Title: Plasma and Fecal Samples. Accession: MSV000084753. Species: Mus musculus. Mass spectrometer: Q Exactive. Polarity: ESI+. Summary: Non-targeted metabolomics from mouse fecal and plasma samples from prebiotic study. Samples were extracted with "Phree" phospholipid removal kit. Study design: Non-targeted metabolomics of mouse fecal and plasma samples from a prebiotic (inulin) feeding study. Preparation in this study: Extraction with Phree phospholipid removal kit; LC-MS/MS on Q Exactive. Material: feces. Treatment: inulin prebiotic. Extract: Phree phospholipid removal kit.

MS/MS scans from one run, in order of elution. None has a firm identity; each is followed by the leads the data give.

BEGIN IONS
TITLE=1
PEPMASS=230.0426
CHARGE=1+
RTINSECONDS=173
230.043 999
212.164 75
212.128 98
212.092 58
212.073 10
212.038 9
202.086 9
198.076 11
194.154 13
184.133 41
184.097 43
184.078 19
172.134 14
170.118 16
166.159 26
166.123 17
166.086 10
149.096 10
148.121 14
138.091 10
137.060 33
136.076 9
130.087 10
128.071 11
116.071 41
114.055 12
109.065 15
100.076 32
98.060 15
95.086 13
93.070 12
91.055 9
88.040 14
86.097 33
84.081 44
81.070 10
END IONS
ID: Composition C10H9NNaO4+; not identified further. Another ion of the same compound would help confirm this.

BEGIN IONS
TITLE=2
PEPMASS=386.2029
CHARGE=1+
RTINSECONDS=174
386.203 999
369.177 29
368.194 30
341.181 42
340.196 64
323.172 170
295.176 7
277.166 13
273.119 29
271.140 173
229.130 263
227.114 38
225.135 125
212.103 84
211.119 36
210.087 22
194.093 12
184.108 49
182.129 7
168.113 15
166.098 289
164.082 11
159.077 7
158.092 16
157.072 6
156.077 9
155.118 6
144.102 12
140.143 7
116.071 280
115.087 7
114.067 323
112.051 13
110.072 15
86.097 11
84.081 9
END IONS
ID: C16H28N5O6+; most likely C16H27N5O6 as [M+H]+. No structure assigned. Class: Carboxylic acids and derivatives. (p = 0.84).
Peak assignments: 110.072: C5H8N3+; 112.051: C4H6N3O+; 114.067: C4H8N3O+; 116.071: C5H10NO2+; 158.092: C6H12N3O2+; 166.098: C8H12N3O+; 168.113: C8H14N3O+; 184.108: C8H14N3O2+; 210.087: C9H12N3O3+; 211.119: C9H15N4O2+; 212.103: C9H14N3O3+; 227.114: C9H15N4O3+; 229.130: C9H17N4O3+; 271.140: C11H19N4O4+; 273.119: C10H17N4O5+; 323.172: C15H23N4O4+; 341.181: C15H25N4O5+; 368.194: C16H26N5O5+; 369.177: C16H25N4O6+; 386.203: C16H28N5O6+ (precursor)

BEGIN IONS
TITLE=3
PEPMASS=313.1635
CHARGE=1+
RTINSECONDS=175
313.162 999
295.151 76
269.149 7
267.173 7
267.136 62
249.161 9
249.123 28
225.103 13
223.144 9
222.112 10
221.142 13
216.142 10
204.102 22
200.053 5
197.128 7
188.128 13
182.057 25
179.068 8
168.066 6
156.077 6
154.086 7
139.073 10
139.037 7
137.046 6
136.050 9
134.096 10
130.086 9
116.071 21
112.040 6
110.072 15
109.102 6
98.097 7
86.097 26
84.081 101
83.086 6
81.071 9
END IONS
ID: Small ions: 154.086 C8H12NO2+, 137.046 C5H5N4O+, 134.096 C9H12N+, 130.086 C6H12NO2+, 116.071 C5H10NO2+, 112.040 C5H6NO2+, 109.102 C8H13+, 98.097 C6H12N+, 86.097 C5H12N+, 84.081 C5H10N+, 83.086 C6H11+, 81.071 C6H9+. Commonly read as 86.097 (leucine or isoleucine immonium), 84.081 (lysine or pipecolate immonium), though other structures fit.

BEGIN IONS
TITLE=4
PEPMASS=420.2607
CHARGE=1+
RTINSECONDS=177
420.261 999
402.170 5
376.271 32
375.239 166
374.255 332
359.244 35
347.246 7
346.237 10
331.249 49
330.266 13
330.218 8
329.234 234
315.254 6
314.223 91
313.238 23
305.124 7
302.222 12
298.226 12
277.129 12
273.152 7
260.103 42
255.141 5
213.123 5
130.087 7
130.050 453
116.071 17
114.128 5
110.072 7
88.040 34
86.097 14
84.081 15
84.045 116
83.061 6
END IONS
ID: Precursor loses CH3NO to 375.239, CH2O2 to 374.255. Small ions: 130.050 C5H8NO3+, 88.040 C3H6NO2+, 84.045 C4H6NO+. Commonly read as 84.045 (glutamate or glutamine fragment), though other structures fit.

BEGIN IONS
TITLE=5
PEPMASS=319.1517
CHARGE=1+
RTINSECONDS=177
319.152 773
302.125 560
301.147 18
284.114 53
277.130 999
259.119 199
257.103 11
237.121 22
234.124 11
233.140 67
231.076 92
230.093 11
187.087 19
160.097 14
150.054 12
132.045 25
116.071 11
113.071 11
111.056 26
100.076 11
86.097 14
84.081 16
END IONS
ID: Tentative composition C14H19N6O3+. (p = 0.77).
Peak assignments: 231.076: C12H11N2O3+; 233.140: C12H17N4O+; 259.119: C13H15N4O2+; 277.130: C13H17N4O3+; 284.114: C14H14N5O2+; 302.125: C14H16N5O3+; 319.152: C14H19N6O3+ (precursor)

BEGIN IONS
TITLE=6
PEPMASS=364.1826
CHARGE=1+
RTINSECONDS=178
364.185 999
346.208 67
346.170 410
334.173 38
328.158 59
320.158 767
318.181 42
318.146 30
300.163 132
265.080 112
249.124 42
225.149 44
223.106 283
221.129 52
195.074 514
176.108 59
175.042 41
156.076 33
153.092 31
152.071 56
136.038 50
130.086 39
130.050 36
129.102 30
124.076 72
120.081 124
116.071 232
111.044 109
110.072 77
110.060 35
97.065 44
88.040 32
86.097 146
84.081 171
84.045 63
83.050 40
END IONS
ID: Small ions: 130.086 C6H12NO2+, 124.076 C7H10NO+, 120.081 C8H10N+, 116.071 C5H10NO2+, 111.044 C6H7O2+, 97.065 C6H9O+, 86.097 C5H12N+, 84.081 C5H10N+, 84.045 C4H6NO+, 83.050 C5H7O+. Commonly read as 120.081 (phenylalanine immonium), 86.097 (leucine or isoleucine immonium), 84.081 (lysine or pipecolate immonium), though other structures fit.

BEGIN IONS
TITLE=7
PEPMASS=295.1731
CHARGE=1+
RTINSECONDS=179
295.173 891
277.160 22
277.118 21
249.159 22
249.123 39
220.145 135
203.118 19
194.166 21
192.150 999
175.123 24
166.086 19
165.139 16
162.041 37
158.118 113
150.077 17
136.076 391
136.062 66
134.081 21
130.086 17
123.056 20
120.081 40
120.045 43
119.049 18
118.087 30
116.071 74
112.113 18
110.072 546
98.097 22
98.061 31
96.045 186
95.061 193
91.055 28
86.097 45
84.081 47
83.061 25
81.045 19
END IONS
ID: Tentative formulas, best first: C12H24N4NaO3+ 0.10. Small ions: 116.071 C5H10NO2+, 96.045 C5H6NO+, 95.061 C5H7N2+.

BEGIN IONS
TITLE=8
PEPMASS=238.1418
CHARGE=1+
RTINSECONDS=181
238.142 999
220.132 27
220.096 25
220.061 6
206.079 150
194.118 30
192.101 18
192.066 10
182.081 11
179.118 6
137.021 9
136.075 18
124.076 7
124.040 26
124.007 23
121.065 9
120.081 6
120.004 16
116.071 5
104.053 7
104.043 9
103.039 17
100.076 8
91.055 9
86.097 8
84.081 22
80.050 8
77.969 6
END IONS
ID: Composition C11H21NNaO3+; not identified further. Another ion of the same compound would help confirm this.

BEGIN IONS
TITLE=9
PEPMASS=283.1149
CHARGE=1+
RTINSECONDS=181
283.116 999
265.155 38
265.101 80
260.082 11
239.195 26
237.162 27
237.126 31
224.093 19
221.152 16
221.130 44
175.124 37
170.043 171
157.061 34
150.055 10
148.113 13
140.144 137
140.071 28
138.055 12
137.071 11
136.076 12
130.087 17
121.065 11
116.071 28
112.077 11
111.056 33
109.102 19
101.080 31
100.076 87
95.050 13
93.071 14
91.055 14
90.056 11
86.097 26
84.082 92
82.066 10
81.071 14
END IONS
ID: Small ions: 140.071 C7H10NO2+, 137.071 C7H9N2O+, 121.065 C8H9O+, 116.071 C5H10NO2+, 109.102 C8H13+, 95.050 C6H7O+, 93.071 C7H9+, 91.055 C7H7+, 90.056 C3H8NO2+, 82.066 C5H8N+.

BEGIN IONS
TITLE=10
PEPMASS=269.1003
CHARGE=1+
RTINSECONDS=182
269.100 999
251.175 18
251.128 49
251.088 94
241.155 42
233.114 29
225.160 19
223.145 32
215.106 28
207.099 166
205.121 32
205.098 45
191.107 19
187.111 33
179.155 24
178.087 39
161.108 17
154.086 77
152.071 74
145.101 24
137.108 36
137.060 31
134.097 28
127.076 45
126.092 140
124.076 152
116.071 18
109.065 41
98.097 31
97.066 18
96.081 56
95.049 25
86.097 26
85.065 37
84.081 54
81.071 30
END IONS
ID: Tentative formulas, best first: C9H13N6O4+ 0.48. Small ions: 161.108 C10H13N2+, 145.101 C11H13+, 137.108 C8H13N2+, 134.097 C9H12N+, 127.076 C7H11O2+, 126.092 C7H12NO+, 124.076 C7H10NO+, 116.071 C5H10NO2+, 109.065 C7H9O+, 98.097 C6H12N+, 97.066 C6H9O+, 96.081 C6H10N+, 95.049 C6H7O+, 86.097 C5H12N+, 85.065 C5H9O+, 84.081 C5H10N+, 81.071 C6H9+. Commonly read as 86.097 (leucine or isoleucine immonium), 84.081 (lysine or pipecolate immonium), though other structures fit.

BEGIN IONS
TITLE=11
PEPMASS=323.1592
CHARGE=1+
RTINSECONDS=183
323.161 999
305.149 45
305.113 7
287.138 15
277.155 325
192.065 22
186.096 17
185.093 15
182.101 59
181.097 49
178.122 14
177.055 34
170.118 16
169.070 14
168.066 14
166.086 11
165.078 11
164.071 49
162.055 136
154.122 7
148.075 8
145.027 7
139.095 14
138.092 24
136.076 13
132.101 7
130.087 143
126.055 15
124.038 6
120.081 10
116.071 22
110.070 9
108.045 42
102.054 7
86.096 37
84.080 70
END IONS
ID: C16H23N2O5+; most likely C16H22N2O5 as [M+H]+. No structure assigned. (p = 0.86).
Peak assignments: 84.080: C5H10N+; 86.096: C5H12N+; 108.045: C6H6NO+; 116.071: C5H10NO2+; 126.055: C6H8NO2+; 130.087: C6H12NO2+; 138.092: C8H12NO+; 162.055: C9H8NO2+; 164.071: C9H10NO2+; 168.066: C8H10NO3+; 170.118: C9H16NO2+; 177.055: C10H9O3+; 178.122: C11H16NO+; 181.097: C9H13N2O2+; 185.093: C8H13N2O3+; 192.065: C10H10NO3+; 277.155: C15H21N2O3+; 323.161: C16H23N2O5+ (precursor)

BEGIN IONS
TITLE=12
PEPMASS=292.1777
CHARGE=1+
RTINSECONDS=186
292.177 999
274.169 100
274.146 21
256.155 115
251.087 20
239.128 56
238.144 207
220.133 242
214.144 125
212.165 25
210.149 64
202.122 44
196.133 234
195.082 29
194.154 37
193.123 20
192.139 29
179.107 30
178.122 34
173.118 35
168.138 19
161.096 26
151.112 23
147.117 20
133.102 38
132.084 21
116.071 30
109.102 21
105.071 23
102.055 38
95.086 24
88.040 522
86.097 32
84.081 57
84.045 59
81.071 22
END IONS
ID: Tentative composition C13H27N2O3S+. What was isolated is the M+1 isotope of that ion. (p = 0.68)

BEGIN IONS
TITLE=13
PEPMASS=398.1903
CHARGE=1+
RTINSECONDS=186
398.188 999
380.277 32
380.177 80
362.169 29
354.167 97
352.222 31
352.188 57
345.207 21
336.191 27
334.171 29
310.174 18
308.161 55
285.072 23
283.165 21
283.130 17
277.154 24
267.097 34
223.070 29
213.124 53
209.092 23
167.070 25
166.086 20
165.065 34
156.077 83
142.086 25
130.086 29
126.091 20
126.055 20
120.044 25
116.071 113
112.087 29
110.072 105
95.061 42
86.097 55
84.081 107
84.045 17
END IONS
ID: Tentative composition C16H29N3NaO7+. A better scan would help confirm this. (p = 0.78).
Peak assignments: 84.045: C4H6NO+; 84.081: C5H10N+; 86.097: C5H12N+; 95.061: C5H7N2+; 110.072: C5H8N3+; 112.087: C5H10N3+; 116.071: C5H10NO2+; 120.044: C7H6NO+; 126.055: C6H8NO2+; 126.091: C7H12NO+; 130.086: C6H12NO2+; 142.086: C7H12NO2+; 156.077: C6H10N3O2+; 166.086: C9H12NO2+; 167.070: C7H9N3O2+•; 209.092: C10H13N2O3+; 223.070: C8H12N2NaO4+; 277.154: C13H22N2NaO3+; 283.130: C13H19N2O5+; 283.165: C14H23N2O4+; 308.161: C15H22N3O4+; 310.174: C13H25N3NaO4+; 336.191: C15H27N3NaO4+; 398.188: C16H29N3NaO7+ (precursor)

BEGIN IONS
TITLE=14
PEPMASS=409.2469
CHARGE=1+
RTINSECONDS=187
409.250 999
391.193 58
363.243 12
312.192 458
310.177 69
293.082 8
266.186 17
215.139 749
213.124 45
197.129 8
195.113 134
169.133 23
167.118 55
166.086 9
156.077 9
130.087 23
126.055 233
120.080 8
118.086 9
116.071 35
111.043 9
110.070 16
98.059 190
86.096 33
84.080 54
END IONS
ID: Small ions: 167.118 C9H15N2O+, 126.055 C6H8NO2+.

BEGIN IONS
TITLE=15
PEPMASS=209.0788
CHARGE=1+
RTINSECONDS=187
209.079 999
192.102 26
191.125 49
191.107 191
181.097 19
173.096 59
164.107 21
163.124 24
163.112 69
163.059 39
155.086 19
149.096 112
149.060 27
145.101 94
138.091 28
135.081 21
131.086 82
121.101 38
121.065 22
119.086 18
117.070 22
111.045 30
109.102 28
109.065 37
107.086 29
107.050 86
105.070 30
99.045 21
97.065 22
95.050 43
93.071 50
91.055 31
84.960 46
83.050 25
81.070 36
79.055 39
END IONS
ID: Composition C9H14NaO4+; not identified further. Another ion of the same compound would help confirm this.

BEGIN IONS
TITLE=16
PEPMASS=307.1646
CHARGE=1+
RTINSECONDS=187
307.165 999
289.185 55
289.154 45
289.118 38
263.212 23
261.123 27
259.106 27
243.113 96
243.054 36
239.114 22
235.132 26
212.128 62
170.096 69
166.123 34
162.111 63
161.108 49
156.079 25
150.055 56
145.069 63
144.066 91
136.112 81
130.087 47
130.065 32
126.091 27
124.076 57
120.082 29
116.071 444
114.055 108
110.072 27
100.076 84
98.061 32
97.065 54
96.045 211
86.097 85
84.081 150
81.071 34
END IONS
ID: Tentative composition C16H23N2O4+. A better scan would help confirm this. (p = 0.83).
Peak assignments: 81.071: C6H9+; 84.081: C5H10N+; 86.097: C5H12N+; 96.045: C5H6NO+; 97.065: C6H9O+; 98.061: C5H8NO+; 100.076: C5H10NO+; 114.055: C5H8NO2+; 116.071: C5H10NO2+; 120.082: C8H10N+; 124.076: C7H10NO+; 126.091: C7H12NO+; 130.065: C9H8N+; 130.087: C6H12NO2+; 136.112: C9H14N+; 144.066: C6H10NO3+; 150.055: C8H8NO2+; 161.108: C10H13N2+; 166.123: C10H16NO+; 170.096: C12H12N+; 212.128: C11H18NO3+; 235.132: C14H19O3+; 243.113: C14H15N2O2+; 261.123: C14H17N2O3+; 307.165: C16H23N2O4+ (precursor)
